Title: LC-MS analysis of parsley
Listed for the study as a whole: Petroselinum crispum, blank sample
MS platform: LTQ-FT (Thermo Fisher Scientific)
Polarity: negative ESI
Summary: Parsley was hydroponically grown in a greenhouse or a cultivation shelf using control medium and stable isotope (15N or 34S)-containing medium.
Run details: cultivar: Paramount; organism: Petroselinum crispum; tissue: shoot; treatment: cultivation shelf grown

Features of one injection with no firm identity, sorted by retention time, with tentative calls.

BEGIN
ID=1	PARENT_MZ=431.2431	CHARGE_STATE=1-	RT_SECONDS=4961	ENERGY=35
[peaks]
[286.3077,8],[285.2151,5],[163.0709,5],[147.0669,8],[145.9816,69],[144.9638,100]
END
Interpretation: Best ion formula, uncertain: C25H35O6-. This scan alone may not settle the call. Some main peaks are unassigned, so the spectrum may be mixed.

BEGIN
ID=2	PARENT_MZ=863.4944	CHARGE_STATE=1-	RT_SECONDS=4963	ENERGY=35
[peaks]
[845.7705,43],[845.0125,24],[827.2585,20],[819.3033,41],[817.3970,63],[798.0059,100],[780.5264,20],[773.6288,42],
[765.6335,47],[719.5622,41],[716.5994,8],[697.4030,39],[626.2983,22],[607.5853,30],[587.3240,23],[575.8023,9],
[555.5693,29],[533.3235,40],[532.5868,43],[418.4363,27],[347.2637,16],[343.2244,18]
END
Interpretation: Best ion formula, uncertain: C50H71O12-. This ion alone may not settle the call. Some main peaks are unassigned, so the spectrum may be mixed.

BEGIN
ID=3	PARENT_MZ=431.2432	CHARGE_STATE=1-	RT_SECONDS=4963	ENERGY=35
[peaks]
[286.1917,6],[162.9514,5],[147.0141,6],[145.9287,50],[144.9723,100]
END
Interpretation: Best ion formula, uncertain: C25H35O6-. This scan alone may not settle the call. Some main peaks are unassigned, so the spectrum may be mixed.

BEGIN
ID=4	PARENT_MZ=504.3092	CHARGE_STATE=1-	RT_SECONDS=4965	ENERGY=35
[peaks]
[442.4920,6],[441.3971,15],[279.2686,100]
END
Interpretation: Candidate ion formulas, none certain: C25H47NO7P-, score 0.48.

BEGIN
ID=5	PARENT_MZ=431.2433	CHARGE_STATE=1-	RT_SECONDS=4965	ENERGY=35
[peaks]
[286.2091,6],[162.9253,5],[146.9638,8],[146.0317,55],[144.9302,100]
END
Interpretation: Ion formula C25H35O6-; adduct and structure open. This scan alone may not settle the call. Some main peaks are unassigned, so the spectrum may be mixed.

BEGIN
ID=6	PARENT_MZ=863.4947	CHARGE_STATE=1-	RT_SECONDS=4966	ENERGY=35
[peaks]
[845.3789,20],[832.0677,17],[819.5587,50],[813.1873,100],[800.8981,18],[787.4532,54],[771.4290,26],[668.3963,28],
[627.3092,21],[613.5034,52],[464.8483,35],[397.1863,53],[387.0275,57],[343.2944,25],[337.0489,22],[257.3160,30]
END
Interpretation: Best ion formula, uncertain: C50H71O12-. This ion alone may not settle the call. Some main peaks are unassigned, so the spectrum may be mixed.

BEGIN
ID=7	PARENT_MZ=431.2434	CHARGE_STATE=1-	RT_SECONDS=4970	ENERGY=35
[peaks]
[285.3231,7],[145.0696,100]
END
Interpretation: Best ion formula, uncertain: C25H35O6-. Some main peaks are unassigned, so the spectrum may be mixed.

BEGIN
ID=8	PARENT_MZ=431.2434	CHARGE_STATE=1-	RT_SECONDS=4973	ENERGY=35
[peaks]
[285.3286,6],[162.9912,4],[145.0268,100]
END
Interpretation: Best ion formula, uncertain: C25H35O6-. This scan alone may not settle the call. Some main peaks are unassigned, so the spectrum may be mixed.

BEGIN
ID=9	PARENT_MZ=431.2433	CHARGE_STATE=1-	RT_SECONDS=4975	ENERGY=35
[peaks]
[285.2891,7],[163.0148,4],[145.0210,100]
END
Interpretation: Best ion formula, uncertain: C25H35O6-. This scan alone may not settle the call. Some main peaks are unassigned, so the spectrum may be mixed.

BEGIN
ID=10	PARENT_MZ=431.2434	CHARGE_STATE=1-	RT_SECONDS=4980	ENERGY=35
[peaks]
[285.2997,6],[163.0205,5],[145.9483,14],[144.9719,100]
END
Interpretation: Best ion formula, uncertain: C25H35O6-. This scan alone may not settle the call. Some main peaks are unassigned, so the spectrum may be mixed.

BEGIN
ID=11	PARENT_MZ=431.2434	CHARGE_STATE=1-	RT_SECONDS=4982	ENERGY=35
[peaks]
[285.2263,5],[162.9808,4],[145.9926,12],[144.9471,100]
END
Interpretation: Ion formula C25H35O6-; adduct and structure open. This scan alone may not settle the call. Some main peaks are unassigned, so the spectrum may be mixed.

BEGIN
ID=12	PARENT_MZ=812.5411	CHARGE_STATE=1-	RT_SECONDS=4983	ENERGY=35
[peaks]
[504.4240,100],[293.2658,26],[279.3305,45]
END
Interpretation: Best ion formula, uncertain: C44H79NO10P-. This scan alone may not settle the call.

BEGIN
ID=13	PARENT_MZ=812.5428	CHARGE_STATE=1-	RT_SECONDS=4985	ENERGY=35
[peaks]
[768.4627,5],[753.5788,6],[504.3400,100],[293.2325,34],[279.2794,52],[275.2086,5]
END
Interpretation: Best ion formula, uncertain: C44H79NO10P-. This scan alone may not settle the call.

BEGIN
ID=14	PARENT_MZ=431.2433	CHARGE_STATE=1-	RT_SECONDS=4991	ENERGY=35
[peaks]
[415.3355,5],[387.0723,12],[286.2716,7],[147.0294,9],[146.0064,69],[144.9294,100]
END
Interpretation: Best ion formula, uncertain: C25H35O6-. This ion alone may not settle the call. Some main peaks are unassigned, so the spectrum may be mixed.

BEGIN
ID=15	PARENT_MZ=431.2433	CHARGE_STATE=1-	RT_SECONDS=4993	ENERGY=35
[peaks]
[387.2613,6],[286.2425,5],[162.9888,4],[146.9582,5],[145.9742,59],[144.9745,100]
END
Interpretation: Best ion formula, uncertain: C25H35O6-. This ion alone may not settle the call. Some main peaks are unassigned, so the spectrum may be mixed.
